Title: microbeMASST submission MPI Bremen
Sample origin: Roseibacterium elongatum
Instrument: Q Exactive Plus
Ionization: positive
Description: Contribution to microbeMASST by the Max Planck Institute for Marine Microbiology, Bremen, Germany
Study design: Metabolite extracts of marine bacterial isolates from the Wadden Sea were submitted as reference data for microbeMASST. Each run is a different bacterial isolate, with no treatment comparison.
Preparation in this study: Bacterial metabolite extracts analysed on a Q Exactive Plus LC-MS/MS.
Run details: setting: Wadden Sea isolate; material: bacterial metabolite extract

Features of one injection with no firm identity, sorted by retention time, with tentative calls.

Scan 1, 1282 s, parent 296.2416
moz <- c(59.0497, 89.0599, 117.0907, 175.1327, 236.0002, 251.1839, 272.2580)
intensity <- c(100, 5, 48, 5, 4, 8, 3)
assignment <- c("C3H7O+", "C4H9O2+", "C6H13O2+", NA, NA, NA, NA)
-> Likely formula C14H30O5 ([M+NH4]+, ion C14H34NO5+).
Possible structures for C14H30O5 [M+NH4]+ (probability): CCOCC(C)OCC(C)OCC(C)OCC(C)O (0.27); 2-[2-[2-(2-ethoxypropoxy)propoxy]propoxy]propan-1-ol, CCOC(C)COC(C)COC(C)COC(C)CO (0.08); CCOCCCOCCCOCCCOCCCO (in silico) (0.03); not listed (0.62)

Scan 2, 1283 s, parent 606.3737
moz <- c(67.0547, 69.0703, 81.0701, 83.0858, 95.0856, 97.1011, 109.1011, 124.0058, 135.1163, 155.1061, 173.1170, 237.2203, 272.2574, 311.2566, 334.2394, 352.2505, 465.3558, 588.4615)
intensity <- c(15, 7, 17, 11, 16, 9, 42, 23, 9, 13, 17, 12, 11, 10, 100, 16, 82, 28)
assignment <- c("C5H7+", "C5H9+", "C6H9+", "C6H11+", "C7H11+", "C7H13+", "C8H13+", NA, "C10H15+", "C9H15O2+", "C9H17O3+", "C16H29O+", "C16H34NO2+", "C19H35O3+", NA, NA, "C28H49O5+", NA)
-> Tentative composition C30H57NO9P+.

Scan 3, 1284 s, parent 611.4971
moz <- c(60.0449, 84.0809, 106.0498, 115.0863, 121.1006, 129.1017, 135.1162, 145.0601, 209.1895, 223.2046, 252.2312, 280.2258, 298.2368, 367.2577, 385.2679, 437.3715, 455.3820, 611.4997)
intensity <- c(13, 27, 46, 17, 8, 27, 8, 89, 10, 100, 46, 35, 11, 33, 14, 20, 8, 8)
assignment <- c("C2H6NO+", "C5H10N+", "C3H8NO3+", "C5H11N2O+", "C9H13+", "C6H13N2O+", "C10H15+", "C5H9N2O3+", "C14H25O+", "C15H27O+", "C16H30NO+", "C17H30NO2+", "C17H32NO3+", "C20H35N2O4+", "C20H37N2O5+", NA, "C26H51N2O4+", "precursor")
-> Likely formula C35H66N2O6 ([M+H]+, ion C35H67N2O6+). Class: Carboxylic acids and derivatives. This scan alone may not settle the call.

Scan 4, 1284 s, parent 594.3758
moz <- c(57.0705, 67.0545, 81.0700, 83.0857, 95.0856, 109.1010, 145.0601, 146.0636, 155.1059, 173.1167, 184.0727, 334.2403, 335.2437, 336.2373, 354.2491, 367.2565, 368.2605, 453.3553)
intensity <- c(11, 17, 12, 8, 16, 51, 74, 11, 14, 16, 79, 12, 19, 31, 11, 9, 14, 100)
assignment <- c("C4H9+", "C5H7+", "C6H9+", "C6H11+", "C7H11+", "C8H13+", NA, NA, "C9H15O2+", "C9H17O3+", "C5H15NO4P+", NA, "C17H35O6+", "C16H34NO6+", NA, NA, NA, "C27H49O5+")
-> Tentative composition C29H57NO9P+. Class: Glycerophospholipids.

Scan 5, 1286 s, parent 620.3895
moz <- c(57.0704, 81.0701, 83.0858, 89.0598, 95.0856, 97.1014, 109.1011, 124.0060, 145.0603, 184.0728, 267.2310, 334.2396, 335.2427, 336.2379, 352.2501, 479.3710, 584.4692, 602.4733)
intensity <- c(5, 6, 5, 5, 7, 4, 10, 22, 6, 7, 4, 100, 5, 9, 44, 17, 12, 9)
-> Ion formula C31H59NO9P+; adduct and structure open. This scan alone may not settle the call.

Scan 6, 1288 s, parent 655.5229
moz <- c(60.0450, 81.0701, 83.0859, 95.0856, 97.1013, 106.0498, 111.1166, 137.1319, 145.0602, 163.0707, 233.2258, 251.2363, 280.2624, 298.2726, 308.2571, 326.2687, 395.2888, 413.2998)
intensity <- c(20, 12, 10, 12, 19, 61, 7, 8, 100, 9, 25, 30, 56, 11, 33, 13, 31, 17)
assignment <- c("C2H6NO+", "C6H9+", "C6H11+", "C7H11+", "C7H13+", "C3H8NO3+", "C8H15+", "C10H17+", "C5H9N2O3+", "C5H11N2O4+", "C17H29+", "C17H31O+", "C18H34NO+", "C18H36NO2+", "C19H34NO2+", "C19H36NO3+", "C22H39N2O4+", "C22H41N2O5+")
-> Likely formula C37H70N2O7 ([M+H]+, ion C37H71N2O7+).
Possible structures for C37H70N2O7 [M+H]+ (probability): CC(C)CCCCCCCCCCCC(=O)OC(CCCCCCCCCCCC(C)C)CC(=O)NCC(=O)NC(CO)C(=O)O (0.30); NAGlySer 15:0/17:0, CCCCCCCCCCCCCCC(=O)OC(CCCCCCCC)CCCCCCCC(=O)NCC(=O)NC(CO)C(=O)O (0.03); not listed (0.67)

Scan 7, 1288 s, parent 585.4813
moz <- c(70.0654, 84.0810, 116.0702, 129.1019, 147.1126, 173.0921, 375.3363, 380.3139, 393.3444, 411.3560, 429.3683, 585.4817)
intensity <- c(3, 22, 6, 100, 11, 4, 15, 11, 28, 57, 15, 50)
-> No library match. Formula: undetermined. Small ions: 147.1126 C6H15N2O2+, 129.1019 C6H13N2O+, 116.0702 C5H10NO2+, 84.0810 C5H10N+.

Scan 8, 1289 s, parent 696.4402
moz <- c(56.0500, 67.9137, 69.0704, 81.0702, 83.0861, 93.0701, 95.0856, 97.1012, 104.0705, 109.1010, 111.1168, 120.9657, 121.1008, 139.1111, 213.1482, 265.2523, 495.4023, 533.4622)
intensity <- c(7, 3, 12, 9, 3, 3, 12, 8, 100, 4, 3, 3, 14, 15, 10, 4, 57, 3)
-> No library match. Tentative formulas, best first: C34H67NO11P+, score 0.72; C36H62N3O10+, score 0.13; C39H63NNaO8+, score 0.09. Top candidate: [M+H]+ of C34H66NO11P. Under C34H67NO11P+: main product ions: 495.4023 C30H55O5+, 213.1482 C12H21O3+, 139.1111 C9H15O+, 121.1008 C9H13+, 104.0705 C4H10NO2+, 97.1012 C7H13+, 95.0856 C7H11+, 81.0702 C6H9+, 69.0704 C5H9+, 56.0500 C3H6N+.
